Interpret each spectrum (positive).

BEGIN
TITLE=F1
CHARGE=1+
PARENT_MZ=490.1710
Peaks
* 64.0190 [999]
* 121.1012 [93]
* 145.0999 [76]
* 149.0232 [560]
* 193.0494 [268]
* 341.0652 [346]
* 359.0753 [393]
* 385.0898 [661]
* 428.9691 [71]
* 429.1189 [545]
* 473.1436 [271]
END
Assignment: By mass alone: 149.0232 C8H5O3+. Observed at 4.1 min.

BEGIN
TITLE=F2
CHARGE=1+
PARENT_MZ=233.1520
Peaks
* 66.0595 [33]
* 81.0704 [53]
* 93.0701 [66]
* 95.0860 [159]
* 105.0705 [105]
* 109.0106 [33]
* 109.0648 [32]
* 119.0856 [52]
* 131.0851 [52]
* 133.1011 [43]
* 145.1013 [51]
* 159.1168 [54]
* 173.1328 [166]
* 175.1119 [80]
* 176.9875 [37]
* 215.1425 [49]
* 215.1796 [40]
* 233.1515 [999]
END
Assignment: By mass alone: 173.1328 C13H17+, 159.1168 C12H15+, 145.1013 C11H13+, 119.0856 C9H11+, 109.0648 C7H9O+, 95.0860 C7H11+, 93.0701 C7H9+, 81.0704 C6H9+. Observed at 4.1 min.

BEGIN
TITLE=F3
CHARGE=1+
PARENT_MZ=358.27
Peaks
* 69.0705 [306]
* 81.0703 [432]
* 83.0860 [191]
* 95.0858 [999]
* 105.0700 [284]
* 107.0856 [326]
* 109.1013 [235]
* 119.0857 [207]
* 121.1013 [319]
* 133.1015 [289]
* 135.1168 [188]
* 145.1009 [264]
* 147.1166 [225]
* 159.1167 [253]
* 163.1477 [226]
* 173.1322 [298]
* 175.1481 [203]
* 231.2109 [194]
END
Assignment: By mass alone: 145.1009 C11H13+, 119.0857 C9H11+, 109.1013 C8H13+, 107.0856 C8H11+, 105.0700 C8H9+, 95.0858 C7H11+, 83.0860 C6H11+, 81.0703 C6H9+, 69.0705 C5H9+. Observed at 4.1 min.

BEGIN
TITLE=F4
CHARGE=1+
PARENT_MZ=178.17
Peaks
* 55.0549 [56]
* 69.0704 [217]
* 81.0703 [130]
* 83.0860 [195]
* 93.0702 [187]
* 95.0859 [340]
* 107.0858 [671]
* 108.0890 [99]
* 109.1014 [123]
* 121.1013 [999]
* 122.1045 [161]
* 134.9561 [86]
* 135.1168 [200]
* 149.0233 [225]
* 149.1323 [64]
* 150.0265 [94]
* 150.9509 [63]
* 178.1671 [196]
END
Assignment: By mass alone: 149.1323 C11H17+, 109.1014 C8H13+, 107.0858 C8H11+. Observed at 4.2 min.

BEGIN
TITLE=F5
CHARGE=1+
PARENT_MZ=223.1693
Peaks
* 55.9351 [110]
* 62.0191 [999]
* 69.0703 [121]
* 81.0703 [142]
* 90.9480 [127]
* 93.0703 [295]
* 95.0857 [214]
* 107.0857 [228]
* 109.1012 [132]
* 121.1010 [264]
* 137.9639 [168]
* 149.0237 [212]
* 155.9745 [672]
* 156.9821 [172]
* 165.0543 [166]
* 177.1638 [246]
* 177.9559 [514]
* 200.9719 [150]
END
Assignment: By mass alone: 109.1012 C8H13+, 107.0857 C8H11+, 95.0857 C7H11+, 93.0703 C7H9+, 81.0703 C6H9+, 69.0703 C5H9+. Observed at 4.2 min.

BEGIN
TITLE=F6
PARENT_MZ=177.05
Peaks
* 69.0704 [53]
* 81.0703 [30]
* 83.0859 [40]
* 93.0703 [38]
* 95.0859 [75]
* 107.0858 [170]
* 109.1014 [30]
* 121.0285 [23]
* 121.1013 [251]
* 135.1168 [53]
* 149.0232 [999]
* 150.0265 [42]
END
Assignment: Unknown. Observed at 4.2 min.

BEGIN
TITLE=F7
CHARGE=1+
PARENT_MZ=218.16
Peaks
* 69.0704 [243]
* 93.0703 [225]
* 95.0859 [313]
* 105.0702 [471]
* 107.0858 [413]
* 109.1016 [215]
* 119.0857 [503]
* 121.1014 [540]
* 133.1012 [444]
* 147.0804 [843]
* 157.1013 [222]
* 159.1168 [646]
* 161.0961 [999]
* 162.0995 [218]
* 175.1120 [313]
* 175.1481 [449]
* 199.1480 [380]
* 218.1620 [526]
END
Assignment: No confident match or formula. Observed at 4.2 min.

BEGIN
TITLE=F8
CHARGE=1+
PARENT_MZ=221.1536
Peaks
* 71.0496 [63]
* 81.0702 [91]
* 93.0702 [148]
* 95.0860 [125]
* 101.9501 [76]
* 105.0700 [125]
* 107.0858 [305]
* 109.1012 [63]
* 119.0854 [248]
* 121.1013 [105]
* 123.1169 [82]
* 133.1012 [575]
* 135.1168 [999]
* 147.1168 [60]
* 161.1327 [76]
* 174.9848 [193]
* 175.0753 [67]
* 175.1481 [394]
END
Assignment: By mass alone: 161.1327 C12H17+, 123.1169 C9H15+, 119.0854 C9H11+, 109.1012 C8H13+, 107.0858 C8H11+, 105.0700 C8H9+, 95.0860 C7H11+, 93.0702 C7H9+, 81.0702 C6H9+, 71.0496 C4H7O+. Observed at 4.2 min.

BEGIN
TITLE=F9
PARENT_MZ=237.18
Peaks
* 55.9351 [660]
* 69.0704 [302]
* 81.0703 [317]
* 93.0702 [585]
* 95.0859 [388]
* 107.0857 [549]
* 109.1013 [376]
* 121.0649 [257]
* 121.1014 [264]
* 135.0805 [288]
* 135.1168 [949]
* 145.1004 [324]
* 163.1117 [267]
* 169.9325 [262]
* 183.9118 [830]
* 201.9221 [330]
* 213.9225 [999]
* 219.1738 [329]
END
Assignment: No confident match or formula. Observed at 4.3 min.

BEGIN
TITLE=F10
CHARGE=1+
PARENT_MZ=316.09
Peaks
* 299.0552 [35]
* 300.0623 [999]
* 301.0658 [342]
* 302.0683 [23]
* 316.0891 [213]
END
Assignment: Likely formula C17H14O6 ([M+H]+, ion C17H15O6+). The selected precursor is its M+1 isotope peak. Observed at 4.4 min.

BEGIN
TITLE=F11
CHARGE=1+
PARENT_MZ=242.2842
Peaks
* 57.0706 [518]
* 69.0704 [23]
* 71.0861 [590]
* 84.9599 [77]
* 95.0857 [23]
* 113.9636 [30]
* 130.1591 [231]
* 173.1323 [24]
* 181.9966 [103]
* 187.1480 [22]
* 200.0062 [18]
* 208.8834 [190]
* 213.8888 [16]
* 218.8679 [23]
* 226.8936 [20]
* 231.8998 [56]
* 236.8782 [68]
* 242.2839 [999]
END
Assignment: By mass alone: 130.1591 C8H20N+, 71.0861 C5H11+, 57.0706 C4H9+. Observed at 4.5 min.

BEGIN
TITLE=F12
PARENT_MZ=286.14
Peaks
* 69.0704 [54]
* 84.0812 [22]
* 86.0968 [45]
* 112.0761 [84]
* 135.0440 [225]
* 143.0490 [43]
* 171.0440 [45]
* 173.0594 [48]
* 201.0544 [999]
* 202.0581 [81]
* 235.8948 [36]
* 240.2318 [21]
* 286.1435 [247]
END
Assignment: By mass alone: 112.0761 C6H10NO+, 69.0704 C5H9+. Observed at 4.5 min.

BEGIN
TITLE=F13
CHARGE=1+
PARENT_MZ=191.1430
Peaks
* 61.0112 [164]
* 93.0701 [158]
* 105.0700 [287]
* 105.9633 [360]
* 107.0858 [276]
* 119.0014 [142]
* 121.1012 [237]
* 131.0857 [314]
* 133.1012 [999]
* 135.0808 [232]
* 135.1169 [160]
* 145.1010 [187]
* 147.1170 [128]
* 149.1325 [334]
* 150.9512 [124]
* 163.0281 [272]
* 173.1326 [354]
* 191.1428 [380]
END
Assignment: By mass alone: 173.1326 C13H17+, 149.1325 C11H17+, 145.1010 C11H13+, 135.0808 C9H11O+, 131.0857 C10H11+, 107.0858 C8H11+, 105.0700 C8H9+, 93.0701 C7H9+. Observed at 4.5 min.

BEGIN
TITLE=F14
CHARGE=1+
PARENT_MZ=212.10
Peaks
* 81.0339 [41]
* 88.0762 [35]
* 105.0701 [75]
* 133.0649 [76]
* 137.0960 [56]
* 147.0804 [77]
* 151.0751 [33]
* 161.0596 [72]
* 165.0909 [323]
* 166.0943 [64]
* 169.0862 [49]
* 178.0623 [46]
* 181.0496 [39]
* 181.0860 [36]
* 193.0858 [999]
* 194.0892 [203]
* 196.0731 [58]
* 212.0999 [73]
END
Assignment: Likely formula C11H14O4 ([M+H]+, ion C11H15O4+). Class: Organooxygen compounds. The selected precursor is its M+1 isotope peak. Observed at 4.6 min.

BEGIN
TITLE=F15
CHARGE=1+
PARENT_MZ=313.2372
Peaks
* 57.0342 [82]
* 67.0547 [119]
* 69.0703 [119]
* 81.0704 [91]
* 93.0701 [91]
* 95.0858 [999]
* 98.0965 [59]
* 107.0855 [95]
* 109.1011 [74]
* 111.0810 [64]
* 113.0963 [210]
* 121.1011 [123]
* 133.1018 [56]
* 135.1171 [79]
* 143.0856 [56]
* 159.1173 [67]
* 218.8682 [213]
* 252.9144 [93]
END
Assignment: By mass alone: 113.0963 C7H13O+, 111.0810 C7H11O+, 109.1011 C8H13+, 107.0855 C8H11+, 98.0965 C6H12N+, 95.0858 C7H11+, 93.0701 C7H9+, 81.0704 C6H9+, 69.0703 C5H9+, 67.0547 C5H7+. Observed at 4.6 min.

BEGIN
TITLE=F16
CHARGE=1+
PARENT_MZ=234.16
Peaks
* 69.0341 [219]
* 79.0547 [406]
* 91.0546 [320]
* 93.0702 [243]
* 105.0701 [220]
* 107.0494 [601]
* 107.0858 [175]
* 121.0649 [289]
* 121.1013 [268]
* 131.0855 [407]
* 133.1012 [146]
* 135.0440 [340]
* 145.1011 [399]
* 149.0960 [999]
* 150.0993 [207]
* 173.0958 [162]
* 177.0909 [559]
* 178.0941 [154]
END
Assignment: By mass alone: 149.0960 C10H13O+, 145.1011 C11H13+, 131.0855 C10H11+, 121.0649 C8H9O+, 107.0858 C8H11+, 107.0494 C7H7O+, 105.0701 C8H9+, 93.0702 C7H9+, 91.0546 C7H7+, 79.0547 C6H7+, 69.0341 C4H5O+. Observed at 4.6 min.

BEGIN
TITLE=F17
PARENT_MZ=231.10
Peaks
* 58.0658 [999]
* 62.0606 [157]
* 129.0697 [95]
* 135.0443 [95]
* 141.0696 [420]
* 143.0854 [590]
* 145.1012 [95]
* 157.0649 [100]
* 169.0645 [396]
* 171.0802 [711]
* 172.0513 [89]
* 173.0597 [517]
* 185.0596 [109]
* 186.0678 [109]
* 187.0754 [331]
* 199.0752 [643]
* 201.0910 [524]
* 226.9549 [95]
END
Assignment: By mass alone: 145.1012 C11H13+, 143.0854 C11H11+, 141.0696 C11H9+, 129.0697 C10H9+, 62.0606 C2H8NO+, 58.0658 C3H8N+. Observed at 4.6 min.

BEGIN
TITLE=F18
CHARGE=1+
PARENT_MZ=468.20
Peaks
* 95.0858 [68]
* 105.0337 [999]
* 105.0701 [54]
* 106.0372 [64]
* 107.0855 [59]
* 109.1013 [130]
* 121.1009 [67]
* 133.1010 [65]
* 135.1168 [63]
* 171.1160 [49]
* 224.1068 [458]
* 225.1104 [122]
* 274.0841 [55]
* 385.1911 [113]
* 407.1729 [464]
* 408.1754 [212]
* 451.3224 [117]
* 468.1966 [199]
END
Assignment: By mass alone: 109.1013 C8H13+, 107.0855 C8H11+, 105.0701 C8H9+, 95.0858 C7H11+. Observed at 4.7 min.

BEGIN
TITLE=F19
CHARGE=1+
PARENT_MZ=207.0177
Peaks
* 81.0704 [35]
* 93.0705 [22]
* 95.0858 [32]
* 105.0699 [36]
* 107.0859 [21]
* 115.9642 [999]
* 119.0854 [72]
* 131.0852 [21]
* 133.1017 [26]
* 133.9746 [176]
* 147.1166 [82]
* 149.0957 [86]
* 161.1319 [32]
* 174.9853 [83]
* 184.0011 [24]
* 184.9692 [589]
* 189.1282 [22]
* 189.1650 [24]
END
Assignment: Unassigned. Observed at 4.7 min.

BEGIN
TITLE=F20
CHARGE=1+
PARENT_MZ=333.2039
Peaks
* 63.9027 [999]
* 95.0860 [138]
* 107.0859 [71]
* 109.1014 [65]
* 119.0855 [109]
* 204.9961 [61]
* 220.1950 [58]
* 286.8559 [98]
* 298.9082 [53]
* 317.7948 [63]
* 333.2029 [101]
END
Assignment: By mass alone: 119.0855 C9H11+, 109.1014 C8H13+, 107.0859 C8H11+, 95.0860 C7H11+. Observed at 4.8 min.

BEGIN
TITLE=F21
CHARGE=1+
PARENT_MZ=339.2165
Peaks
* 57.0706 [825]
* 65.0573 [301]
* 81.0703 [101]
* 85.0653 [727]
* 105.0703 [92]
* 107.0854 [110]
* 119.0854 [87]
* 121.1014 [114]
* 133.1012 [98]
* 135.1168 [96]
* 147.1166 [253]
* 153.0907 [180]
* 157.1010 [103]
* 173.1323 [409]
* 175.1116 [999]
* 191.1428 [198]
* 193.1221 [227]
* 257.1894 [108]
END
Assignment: By mass alone: 173.1323 C13H17+, 119.0854 C9H11+, 107.0854 C8H11+, 105.0703 C8H9+, 85.0653 C5H9O+, 81.0703 C6H9+. Observed at 4.8 min.

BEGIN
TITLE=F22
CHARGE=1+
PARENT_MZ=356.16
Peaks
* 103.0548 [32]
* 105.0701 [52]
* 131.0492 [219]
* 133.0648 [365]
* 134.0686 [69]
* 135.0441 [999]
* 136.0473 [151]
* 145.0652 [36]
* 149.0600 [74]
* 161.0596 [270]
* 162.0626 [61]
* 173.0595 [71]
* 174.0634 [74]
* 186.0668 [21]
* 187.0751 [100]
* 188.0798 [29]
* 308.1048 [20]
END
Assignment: By mass alone: 105.0701 C8H9+. Observed at 4.8 min.

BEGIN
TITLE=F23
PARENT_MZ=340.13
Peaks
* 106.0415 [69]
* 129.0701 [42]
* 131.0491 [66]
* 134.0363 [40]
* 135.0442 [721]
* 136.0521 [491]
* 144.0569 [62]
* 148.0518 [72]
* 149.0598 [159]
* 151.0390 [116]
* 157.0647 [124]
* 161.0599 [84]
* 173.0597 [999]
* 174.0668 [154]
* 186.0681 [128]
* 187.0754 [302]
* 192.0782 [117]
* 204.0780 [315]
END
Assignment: Unknown. Observed at 4.8 min.

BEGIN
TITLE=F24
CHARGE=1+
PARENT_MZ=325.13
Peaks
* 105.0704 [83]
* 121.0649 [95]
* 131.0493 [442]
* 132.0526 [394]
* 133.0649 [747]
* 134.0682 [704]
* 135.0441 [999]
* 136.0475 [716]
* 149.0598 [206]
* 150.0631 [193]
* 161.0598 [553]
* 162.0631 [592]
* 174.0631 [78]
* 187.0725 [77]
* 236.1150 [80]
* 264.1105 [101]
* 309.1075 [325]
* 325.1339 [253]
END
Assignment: By mass alone: 121.0649 C8H9O+, 105.0704 C8H9+. Observed at 4.8 min.

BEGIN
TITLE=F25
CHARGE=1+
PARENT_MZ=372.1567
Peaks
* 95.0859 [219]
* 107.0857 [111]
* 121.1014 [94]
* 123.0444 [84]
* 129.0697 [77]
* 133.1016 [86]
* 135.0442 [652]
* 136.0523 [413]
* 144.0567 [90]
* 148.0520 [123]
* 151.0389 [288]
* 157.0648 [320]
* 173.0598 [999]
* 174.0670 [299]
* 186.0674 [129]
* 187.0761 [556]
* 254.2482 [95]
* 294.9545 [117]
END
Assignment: By mass alone: 129.0697 C10H9+, 123.0444 C7H7O2+, 107.0857 C8H11+, 95.0859 C7H11+. Observed at 4.8 min.

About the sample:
Sample origin: Euphorbiaceae
Acquired on: Q-Exactive Plus
Preparation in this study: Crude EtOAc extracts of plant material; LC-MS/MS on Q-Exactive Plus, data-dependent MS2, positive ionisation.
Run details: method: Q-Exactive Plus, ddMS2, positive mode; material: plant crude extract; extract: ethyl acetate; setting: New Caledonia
Project: New Caledonian Euphorbiaceae part2
